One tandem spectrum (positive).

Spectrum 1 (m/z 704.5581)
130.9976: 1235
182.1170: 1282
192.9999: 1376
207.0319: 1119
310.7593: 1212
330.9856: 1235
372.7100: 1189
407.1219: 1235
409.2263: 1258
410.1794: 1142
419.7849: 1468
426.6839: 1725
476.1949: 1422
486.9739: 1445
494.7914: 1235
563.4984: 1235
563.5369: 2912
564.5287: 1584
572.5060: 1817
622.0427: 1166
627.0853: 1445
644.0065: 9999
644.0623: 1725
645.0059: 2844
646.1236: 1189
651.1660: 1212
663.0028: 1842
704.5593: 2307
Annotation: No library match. No formula scored well. Mass differences fit C5H8O4 to 572.5060, C2H8NO4P to 563.5369. Eluted at 443 s.

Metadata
Source given for the study: mixed oral bacterial isolates
Acquired on: maXis
Sample: material: biofilm extract; medium: SHI medium with sucrose
Dataset: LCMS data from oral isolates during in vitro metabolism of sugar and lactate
